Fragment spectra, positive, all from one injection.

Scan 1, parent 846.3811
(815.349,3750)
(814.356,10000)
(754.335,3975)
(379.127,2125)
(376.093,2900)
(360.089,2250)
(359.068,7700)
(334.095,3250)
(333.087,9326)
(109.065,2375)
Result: Neutral losses: CH4O to 814.356. No confident formula. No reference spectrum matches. tR 299 s.

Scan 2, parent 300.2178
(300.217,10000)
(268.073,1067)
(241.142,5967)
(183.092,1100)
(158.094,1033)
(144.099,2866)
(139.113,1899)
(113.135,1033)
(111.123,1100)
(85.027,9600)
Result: A weak lead: CAR 9:1, C16H29NO4, [M+H]+. tR 171 s.
Peaks:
  m/z 300.217 C16H30NO4+ (precursor)
  m/z 241.142 C13H21O4+ (C3H9N lost)
  m/z 85.027 C4H5O2+

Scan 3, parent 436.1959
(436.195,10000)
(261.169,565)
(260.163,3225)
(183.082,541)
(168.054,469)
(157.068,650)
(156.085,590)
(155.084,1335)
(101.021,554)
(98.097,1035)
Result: [M+H]+ of C22H29NO8; a weak lead is Propranolol glucuronide, CC(C)NCC(COc1cccc2ccccc12)OC1OC(C(=O)O)C(O)C(O)C1O or something close to it. tR 162 s.

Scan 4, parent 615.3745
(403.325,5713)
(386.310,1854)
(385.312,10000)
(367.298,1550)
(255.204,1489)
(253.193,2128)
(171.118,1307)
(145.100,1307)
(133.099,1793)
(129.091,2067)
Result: By mass alone: 145.100 C11H13+. No confident formula. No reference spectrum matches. tR 187 s.

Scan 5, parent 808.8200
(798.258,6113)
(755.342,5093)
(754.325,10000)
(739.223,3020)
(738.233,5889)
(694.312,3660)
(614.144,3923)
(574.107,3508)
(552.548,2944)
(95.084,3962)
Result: No confident formula. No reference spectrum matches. tR 363 s.

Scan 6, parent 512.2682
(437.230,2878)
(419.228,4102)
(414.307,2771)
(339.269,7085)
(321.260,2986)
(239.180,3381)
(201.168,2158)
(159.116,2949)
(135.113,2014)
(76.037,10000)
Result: Best ion formula, uncertain: C26H42NO7S+. tR 192 s.

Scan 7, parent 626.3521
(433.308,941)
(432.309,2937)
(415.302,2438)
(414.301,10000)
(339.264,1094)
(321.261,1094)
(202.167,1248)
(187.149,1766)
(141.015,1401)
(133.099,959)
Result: Ion C32H52NO11+, likely [M+H]+ of C32H51NO11; structure open. Class: Steroids and steroid derivatives. tR 190 s.
Peaks:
  m/z 433.308 C30H41O2+
  m/z 432.309 C26H42NO4+
  m/z 414.301 C26H40NO3+
  m/z 321.261 C17H37O5+
Possible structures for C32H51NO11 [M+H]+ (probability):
  Glycochenodeoxycholic acid 3-glucuronide, CC(CCC(=O)NCC(=O)O)C1CCC2C3C(O)CC4CC(OC5OC(C(=O)O)C(O)C(O)C5O)CCC4(C)C3CCC12C 0.30
  CC(CCC(=O)NCC(=O)O)C1CCC2C3CCC4CC(OC5OC(C(=O)O)C(O)C(O)C5O)CCC4(C)C3CC(O)C12C (in silico) 0.06
  something else 0.64

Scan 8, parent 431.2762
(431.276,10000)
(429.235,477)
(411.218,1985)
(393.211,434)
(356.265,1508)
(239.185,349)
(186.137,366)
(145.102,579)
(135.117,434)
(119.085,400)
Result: By mass alone: 145.102 C11H13+, 135.117 C10H15+, 119.085 C9H11+. No confident formula. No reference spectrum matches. tR 210 s.

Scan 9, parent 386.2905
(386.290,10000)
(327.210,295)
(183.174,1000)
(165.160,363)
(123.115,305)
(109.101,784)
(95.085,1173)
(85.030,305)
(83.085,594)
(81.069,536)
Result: Formula candidates: C21H40NO5+ (43% of fragment height). Assuming C21H40NO5+: assigned ions: 183.174 C12H23O+, 109.101 C8H13+, 95.085 C7H11+, 83.085 C6H11+, 81.069 C6H9+. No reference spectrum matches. tR 219 s.

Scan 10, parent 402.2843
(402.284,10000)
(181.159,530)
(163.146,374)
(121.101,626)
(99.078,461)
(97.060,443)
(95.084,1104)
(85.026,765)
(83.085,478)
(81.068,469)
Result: By mass alone: 121.101 C9H13+, 83.085 C6H11+. No confident formula. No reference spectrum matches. tR 174 s.

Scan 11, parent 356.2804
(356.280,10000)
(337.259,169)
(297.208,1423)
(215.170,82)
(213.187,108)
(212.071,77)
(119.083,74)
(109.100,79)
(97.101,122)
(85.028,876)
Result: Neutral losses: C3H9N to 297.208. By mass alone: 97.101 C7H13+, 85.028 C4H5O2+. No confident formula. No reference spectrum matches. tR 230 s.

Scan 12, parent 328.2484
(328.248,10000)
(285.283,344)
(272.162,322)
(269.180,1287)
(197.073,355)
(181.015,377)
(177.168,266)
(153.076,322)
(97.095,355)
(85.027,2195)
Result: Best ion formula, uncertain: C18H34NO4+. tR 198 s.

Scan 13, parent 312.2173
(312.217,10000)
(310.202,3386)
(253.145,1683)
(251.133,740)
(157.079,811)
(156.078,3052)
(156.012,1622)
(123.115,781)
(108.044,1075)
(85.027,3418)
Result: Best ion formula, uncertain: C17H30NO4+. tR 170 s.

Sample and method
Sample origin: Homo sapiens
Instrument: maXis
Study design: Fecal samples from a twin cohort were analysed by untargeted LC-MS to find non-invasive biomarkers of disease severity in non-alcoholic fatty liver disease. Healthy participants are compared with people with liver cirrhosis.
This injection: clinical group: liver cirrhosis; material: feces; method: reverse phase C18, ESI positive, maXis II; extract: methanol-water (1:1)
Project: twin study
